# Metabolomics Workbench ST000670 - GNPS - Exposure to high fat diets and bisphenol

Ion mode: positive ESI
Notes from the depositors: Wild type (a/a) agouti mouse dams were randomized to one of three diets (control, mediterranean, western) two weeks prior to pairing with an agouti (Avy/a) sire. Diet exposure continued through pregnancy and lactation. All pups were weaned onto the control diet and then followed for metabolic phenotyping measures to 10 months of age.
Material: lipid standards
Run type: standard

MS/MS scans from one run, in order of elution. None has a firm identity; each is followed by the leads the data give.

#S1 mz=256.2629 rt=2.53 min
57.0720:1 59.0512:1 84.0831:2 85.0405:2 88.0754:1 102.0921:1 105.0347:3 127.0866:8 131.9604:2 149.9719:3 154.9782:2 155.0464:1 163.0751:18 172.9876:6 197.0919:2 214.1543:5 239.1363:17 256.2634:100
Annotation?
Ion formula probably C16H34NO+.

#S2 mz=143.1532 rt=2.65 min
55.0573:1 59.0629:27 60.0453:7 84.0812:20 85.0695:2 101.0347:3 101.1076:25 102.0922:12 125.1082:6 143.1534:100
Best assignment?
Likely formula C8H18N2 ([M+H]+, ion C8H19N2+).

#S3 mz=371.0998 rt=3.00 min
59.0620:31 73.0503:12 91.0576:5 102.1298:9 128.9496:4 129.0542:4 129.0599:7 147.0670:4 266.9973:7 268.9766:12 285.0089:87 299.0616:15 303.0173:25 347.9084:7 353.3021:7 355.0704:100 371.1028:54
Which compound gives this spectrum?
Likely siloxane background ion.

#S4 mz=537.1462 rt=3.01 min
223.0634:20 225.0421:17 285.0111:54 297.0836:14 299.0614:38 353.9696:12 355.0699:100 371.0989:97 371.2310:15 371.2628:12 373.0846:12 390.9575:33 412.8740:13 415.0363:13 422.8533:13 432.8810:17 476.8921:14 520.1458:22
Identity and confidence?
Ion formula probably C26H27FN2NaO6S+.
Peak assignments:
415.0363 = C17H13FN2NaO6S+
520.1458 = C26H26FN2NaO5S+•

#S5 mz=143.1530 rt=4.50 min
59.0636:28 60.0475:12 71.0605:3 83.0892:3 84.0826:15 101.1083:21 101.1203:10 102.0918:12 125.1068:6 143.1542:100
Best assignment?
Ion formula probably C8H19N2+. The call may need more than this one scan.

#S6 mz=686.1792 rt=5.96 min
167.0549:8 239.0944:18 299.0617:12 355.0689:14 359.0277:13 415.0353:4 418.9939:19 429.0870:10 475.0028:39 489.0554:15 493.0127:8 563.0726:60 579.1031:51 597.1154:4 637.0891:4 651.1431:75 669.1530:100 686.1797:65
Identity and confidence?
Precursor loses NH3 to 669.1530, H2O + NH3 to 651.1431.

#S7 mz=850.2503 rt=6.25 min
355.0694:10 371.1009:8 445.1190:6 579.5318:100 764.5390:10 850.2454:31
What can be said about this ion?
Likely siloxane background ion. This scan alone may not settle the call.

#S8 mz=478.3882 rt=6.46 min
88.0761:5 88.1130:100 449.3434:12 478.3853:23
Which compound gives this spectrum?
Ion formula probably C29H52NO4+.
Peak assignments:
88.0761 = C4H10NO+
88.1130 = C5H14N+
478.3853 = C29H52NO4+ (precursor)

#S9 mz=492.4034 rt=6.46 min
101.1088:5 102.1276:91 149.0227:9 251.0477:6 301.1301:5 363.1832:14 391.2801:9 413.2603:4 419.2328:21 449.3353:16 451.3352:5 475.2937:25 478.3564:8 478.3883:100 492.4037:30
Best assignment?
Low-mass fragments fit 102.1276 C6H16N+. Ranked ion formulas (unconfirmed): C30H54NO4+ (37% of fragment height).

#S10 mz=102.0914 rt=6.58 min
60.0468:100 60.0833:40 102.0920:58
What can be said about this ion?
Ion formula probably C5H12NO+.

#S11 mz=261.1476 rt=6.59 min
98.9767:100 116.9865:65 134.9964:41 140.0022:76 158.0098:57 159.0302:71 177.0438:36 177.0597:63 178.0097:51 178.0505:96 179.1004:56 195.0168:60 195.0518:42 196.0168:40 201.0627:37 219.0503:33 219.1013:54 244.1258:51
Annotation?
Composition C16H21O3+; not identified further. This ion alone may not settle the call. Some main peaks are unassigned, so the spectrum may be mixed.

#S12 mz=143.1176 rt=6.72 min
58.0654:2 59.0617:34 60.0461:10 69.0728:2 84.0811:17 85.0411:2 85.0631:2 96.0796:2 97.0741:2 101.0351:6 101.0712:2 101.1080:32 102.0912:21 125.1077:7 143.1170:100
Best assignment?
Composition C7H15N2O+; not identified further.
Peak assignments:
58.0654 = C3H8N+ loss of C4H7NO
84.0811 = C5H10N+ loss of C2H5NO
101.0712 = C4H9N2O+ loss of C3H6
101.1080 = C5H13N2+ loss of C2H2O
102.0912 = C5H12NO+ loss of C2H3N
125.1077 = C7H13N2+ loss of H2O
143.1170 = C7H15N2O+ (precursor)

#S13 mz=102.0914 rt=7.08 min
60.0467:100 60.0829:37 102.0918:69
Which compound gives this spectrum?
Ion formula probably C5H12NO+.

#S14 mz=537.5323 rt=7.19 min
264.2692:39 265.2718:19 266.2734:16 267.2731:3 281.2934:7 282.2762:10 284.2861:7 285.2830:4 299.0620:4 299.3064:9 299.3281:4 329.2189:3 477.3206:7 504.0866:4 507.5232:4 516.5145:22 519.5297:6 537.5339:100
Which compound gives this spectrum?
Ion formula probably C34H69N2O2+. The call may need more than this one scan.

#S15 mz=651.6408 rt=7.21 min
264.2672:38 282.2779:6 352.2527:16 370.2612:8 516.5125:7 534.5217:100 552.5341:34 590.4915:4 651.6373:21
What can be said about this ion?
Probably Cer 41:2;O2, C41H79NO3, as [M+NH4]+.
Peak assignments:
264.2672 = C18H34N+
282.2779 = C18H36NO+
534.5217 = C35H68NO2+
552.5341 = C35H70NO3+ loss of C6H13N
651.6373 = C41H83N2O3+ (precursor)
